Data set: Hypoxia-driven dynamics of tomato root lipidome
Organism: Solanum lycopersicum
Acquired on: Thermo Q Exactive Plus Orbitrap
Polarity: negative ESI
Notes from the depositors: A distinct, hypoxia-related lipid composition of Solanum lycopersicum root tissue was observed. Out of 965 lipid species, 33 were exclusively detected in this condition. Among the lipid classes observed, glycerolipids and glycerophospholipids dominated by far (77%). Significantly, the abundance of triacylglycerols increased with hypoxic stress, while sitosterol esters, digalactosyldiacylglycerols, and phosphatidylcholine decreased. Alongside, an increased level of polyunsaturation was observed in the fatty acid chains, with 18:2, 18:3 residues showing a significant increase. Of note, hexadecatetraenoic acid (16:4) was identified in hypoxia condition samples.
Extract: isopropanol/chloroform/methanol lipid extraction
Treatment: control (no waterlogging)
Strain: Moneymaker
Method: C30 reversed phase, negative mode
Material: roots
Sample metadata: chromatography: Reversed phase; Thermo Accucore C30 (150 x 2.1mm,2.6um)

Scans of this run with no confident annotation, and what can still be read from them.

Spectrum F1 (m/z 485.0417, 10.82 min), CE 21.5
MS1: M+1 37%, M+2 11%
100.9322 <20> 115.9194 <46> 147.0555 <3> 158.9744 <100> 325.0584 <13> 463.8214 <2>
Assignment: Reads as inorganic or metal-containing ion. Estimated probability 0.80.

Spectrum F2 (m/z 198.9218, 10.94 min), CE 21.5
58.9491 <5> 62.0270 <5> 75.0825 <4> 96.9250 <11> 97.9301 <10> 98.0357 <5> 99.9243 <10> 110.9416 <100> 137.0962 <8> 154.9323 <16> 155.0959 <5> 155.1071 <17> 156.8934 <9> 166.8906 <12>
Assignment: Reads as inorganic or metal-containing ion. Estimated probability 0.80. The spectrum may be mixed.

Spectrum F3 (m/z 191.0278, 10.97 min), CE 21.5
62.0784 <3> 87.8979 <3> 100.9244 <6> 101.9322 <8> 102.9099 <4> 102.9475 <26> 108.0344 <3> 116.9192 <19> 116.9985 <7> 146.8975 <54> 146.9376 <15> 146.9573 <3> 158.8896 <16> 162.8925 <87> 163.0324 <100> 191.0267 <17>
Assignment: Reads as inorganic or metal-containing ion. Estimated probability 0.80. The spectrum may be mixed.

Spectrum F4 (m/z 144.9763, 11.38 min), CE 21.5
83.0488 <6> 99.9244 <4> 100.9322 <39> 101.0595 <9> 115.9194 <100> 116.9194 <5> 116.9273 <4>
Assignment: Reads as inorganic or metal-containing ion. Estimated probability 0.80. The spectrum may be mixed.

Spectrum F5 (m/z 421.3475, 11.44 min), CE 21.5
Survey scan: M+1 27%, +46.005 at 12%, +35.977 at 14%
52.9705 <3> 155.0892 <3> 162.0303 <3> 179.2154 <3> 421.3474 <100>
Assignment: Ion formula probably C30H45O-. Another ion of the same compound would help confirm this.

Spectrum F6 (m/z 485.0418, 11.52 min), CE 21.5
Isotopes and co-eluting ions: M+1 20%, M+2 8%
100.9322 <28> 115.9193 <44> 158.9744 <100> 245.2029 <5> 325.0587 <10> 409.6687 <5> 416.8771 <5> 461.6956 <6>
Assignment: Reads as inorganic or metal-containing ion. Estimated probability 0.80.

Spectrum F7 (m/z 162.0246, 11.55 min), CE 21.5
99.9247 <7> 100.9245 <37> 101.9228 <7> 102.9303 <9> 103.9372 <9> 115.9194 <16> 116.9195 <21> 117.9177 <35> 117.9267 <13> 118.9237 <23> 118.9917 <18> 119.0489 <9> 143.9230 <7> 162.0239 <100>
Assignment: Reads as inorganic or metal-containing ion. Estimated probability 0.80. The spectrum may be mixed.

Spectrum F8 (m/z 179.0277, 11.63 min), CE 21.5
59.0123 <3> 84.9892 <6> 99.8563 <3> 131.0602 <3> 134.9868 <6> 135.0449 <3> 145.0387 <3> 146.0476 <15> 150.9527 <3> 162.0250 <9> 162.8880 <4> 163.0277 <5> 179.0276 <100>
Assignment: Neutral losses: H2S to 145.0387.

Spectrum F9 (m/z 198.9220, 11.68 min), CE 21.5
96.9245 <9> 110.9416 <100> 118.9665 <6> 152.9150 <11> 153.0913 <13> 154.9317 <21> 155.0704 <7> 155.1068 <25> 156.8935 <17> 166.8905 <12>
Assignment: Reads as inorganic or metal-containing ion. Estimated probability 0.80.

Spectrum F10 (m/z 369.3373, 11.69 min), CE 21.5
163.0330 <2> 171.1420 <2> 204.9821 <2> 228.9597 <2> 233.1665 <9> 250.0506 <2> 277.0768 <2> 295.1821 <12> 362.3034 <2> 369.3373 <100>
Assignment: Composition C23H45O3-; not identified further. A better scan would help confirm this. The spectrum may be mixed.

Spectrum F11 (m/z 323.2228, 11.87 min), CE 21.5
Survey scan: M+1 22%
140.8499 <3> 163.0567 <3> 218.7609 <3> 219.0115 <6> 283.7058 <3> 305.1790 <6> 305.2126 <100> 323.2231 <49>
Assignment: Likely formula C19H32O4 ([M-H]-, ion C19H31O4-). Estimated probability 0.79.
Peak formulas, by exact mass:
305.2126 C19H29O3-
323.2231 C19H31O4- (precursor)

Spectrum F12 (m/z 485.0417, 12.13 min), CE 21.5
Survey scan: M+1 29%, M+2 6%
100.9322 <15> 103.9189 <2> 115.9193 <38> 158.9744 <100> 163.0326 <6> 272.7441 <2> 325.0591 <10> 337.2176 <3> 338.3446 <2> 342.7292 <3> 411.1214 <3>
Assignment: Reads as inorganic or metal-containing ion. Estimated probability 0.80.

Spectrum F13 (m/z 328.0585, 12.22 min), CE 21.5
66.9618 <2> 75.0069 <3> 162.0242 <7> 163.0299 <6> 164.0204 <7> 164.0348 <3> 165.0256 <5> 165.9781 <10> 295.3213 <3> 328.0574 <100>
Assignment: Likely formula C16H15N3OS2 ([M-H]-, ion C16H14N3OS2-).

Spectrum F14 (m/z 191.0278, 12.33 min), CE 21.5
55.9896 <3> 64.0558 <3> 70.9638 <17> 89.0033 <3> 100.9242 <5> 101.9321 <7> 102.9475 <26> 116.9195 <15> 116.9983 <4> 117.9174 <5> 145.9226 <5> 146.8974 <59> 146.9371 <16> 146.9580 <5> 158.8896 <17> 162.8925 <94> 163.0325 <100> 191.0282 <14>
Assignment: Reads as inorganic or metal-containing ion. Estimated probability 0.80. The spectrum may be mixed.

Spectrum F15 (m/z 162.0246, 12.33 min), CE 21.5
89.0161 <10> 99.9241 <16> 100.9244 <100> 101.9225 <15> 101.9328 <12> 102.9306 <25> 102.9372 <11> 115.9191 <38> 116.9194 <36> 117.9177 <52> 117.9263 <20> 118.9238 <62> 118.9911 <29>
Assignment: Reads as inorganic or metal-containing ion. Estimated probability 0.80. The spectrum may be mixed.
